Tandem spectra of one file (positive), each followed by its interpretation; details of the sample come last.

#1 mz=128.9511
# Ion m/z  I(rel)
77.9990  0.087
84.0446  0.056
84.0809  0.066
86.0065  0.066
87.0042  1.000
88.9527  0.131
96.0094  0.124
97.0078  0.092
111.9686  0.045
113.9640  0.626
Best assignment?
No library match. No confident formula. Elutes at 8.6 min.

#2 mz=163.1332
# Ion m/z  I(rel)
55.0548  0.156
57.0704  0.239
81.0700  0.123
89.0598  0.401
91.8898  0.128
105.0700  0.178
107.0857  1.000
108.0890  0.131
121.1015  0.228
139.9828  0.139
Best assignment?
Likely formula C8H18O3 ([M+H]+, ion C8H19O3+). Elutes at 3.0 min.

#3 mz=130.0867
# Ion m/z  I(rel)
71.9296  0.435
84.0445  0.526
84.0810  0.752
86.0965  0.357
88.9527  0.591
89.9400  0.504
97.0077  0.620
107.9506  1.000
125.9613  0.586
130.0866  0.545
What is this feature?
Likely formula C6H11NO2 ([M+H]+, ion C6H12NO2+). Much of the strong signal is not assigned to this ion. Elutes at 9.6 min.

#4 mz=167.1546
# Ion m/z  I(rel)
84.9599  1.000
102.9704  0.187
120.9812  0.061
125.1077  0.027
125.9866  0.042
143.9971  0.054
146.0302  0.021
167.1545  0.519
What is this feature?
Best ion formula, uncertain: C10H19N2+. The call may need more than this one scan. Much of the strong signal is not assigned to this ion. Elutes at 4.5 min.

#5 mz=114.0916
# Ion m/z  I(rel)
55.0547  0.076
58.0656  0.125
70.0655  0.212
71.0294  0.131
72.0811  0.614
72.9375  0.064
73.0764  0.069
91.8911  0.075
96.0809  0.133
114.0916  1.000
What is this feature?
Likely formula C6H11NO ([M+H]+, ion C6H12NO+). (p = 0.86). Elutes at 5.8 min.
Peak formulas, by exact mass: 114.0916 C6H12NO+ precursor; 96.0809 C6H10N+ loss of H2O; 72.0811 C4H10N+ loss of C2H2O; 70.0655 C4H8N+ loss of C2H4O; 58.0656 C3H8N+ loss of C3H4O; 55.0547 C4H7+ loss of C2H5NO
Structure candidates for C6H11NO [M+H]+, most likely first: 3-iminohexan-2-one, CCCC(=N)C(C)=O, p=8%; 2-Acetylpyrrolidine, CC(=O)C1CCCN1, p=5%; 5-iminohexan-2-one, CC(=N)CCC(C)=O, p=3%; something else, p=84%

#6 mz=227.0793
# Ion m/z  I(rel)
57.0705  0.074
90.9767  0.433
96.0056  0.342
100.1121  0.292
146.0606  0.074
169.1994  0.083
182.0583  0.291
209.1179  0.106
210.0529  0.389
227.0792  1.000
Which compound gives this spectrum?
Ion formula C11H12N2NaO2+; adduct and structure open. Elutes at 1.0 min.

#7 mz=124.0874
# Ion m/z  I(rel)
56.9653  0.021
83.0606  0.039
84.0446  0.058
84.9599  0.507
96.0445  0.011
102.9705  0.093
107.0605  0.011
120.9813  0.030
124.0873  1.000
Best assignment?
Best ion formula, uncertain: C6H10N3+. The call may need more than this one scan. Elutes at 5.2 min.

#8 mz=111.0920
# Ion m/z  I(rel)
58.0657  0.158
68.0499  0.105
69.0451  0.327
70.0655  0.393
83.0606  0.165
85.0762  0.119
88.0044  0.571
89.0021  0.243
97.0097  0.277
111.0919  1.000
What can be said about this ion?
Ion formula C6H11N2+; adduct and structure open. (p = 1.00). Elutes at 6.8 min.
Peak formulas, by exact mass: 111.0919 C6H11N2+ precursor; 85.0762 C4H9N2+ loss of C2H2; 83.0606 C4H7N2+ loss of C2H4; 70.0655 C4H8N+ loss of C2H3N; 69.0451 C3H5N2+ loss of C3H6; 68.0499 C4H6N+ loss of C2H5N; 58.0657 C3H8N+ loss of C3H3N

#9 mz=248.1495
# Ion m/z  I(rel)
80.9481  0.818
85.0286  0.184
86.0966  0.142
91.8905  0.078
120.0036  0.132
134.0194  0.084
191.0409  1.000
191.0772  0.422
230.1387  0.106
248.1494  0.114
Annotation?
Best ion formula, uncertain: C11H22NO5+. Another ion of the same compound would help confirm this. Much of the strong signal is not assigned to this ion. Elutes at 0.4 min.

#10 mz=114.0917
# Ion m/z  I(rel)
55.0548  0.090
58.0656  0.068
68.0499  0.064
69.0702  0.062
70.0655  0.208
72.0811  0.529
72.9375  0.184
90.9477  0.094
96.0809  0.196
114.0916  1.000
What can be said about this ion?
Likely formula C6H11NO ([M+H]+, ion C6H12NO+). (p = 0.86). Elutes at 2.9 min.
Peak formulas, by exact mass: 114.0916 C6H12NO+ precursor; 96.0809 C6H10N+ loss of H2O; 72.0811 C4H10N+ loss of C2H2O; 70.0655 C4H8N+ loss of C2H4O; 69.0702 C5H9+ loss of CH3NO; 68.0499 C4H6N+ loss of C2H6O; 58.0656 C3H8N+ loss of C3H4O; 55.0548 C4H7+ loss of C2H5NO
Structure candidates for C6H11NO [M+H]+, most likely first: 3-iminohexan-2-one, CCCC(=N)C(C)=O, p=8%; 2-Acetylpyrrolidine, CC(=O)C1CCCN1, p=5%; 5-iminohexan-2-one, CC(=N)CCC(C)=O, p=3%; something else, p=84%

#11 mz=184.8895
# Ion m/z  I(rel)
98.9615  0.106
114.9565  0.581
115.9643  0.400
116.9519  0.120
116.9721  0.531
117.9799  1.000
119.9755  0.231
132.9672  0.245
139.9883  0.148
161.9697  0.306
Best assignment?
Reads as inorganic or metal-containing ion. (p = 0.80). Elutes at 8.2 min.

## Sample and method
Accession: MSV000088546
